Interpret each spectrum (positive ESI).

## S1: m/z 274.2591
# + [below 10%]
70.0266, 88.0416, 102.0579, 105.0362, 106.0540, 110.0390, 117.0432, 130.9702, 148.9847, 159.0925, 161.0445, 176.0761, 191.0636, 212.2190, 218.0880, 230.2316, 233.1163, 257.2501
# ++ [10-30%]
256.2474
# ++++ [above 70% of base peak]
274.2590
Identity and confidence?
Precursor loses H2O to 256.2474. tR 4.2 min.

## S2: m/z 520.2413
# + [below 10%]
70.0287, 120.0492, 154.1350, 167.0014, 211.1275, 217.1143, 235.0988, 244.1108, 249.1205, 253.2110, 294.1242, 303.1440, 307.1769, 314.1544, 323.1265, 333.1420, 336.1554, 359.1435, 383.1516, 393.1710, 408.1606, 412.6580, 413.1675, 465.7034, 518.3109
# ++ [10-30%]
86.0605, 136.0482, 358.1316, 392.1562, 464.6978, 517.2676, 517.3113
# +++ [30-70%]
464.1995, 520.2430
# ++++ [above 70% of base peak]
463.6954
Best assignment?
By mass alone: 86.0605 C4H8NO+, 70.0287 C3H4NO+. tR 4.3 min.

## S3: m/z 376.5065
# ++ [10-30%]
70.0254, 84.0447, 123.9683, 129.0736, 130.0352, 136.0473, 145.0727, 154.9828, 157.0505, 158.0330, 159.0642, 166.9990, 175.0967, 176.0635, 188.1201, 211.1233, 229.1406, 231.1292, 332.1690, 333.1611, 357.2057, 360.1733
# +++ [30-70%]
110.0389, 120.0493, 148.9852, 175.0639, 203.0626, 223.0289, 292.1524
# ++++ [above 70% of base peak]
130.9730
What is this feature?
Likely inorganic or metal-containing ion. This scan alone may not settle the call. tR 4.4 min.

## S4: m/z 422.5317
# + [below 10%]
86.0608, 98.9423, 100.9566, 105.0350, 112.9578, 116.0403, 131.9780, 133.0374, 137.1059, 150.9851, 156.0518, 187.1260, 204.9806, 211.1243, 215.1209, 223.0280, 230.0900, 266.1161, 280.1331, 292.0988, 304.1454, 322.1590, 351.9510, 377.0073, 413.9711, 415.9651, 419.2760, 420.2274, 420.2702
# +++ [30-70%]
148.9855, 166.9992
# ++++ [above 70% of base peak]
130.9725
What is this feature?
Likely inorganic or metal-containing ion. tR 4.5 min.

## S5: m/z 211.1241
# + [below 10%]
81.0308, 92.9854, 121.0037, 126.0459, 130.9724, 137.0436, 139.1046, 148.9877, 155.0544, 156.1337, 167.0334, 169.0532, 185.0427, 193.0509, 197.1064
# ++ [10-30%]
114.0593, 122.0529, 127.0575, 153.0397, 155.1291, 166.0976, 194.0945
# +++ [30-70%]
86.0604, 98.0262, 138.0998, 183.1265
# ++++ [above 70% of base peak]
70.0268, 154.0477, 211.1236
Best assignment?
Unassigned. tR 4.5 min.

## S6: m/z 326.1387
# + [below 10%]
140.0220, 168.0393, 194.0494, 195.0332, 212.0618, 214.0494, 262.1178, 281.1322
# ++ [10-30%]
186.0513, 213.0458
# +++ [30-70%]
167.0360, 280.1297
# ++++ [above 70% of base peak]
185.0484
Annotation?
Likely formula C19H19NO4 ([M+H]+, ion C19H20NO4+). tR 4.6 min.

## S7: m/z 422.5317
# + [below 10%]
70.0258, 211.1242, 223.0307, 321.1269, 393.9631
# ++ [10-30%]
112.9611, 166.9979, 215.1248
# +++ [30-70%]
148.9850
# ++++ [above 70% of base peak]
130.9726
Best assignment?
Likely inorganic or metal-containing ion. tR 5.4 min.

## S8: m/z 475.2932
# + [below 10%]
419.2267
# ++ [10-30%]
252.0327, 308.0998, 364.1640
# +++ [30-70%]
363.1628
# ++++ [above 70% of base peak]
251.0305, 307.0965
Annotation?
Tentative composition C26H35N8O+. Another ion of the same compound would help confirm this. Much of the strong signal is not assigned to this ion. tR 5.7 min.

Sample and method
Source given for the study: Skin microbe isolates
MS platform: impact HD
Preparation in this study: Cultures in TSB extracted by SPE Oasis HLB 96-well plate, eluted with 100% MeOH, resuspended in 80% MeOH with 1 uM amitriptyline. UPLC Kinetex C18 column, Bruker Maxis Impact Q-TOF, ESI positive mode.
Setting: human skin isolate
Material: culture extract of skin isolate
Extract: SPE HLB, 100% MeOH elution
Medium: TSB
Title: Human Skin Microbiome Isolates
Keywords: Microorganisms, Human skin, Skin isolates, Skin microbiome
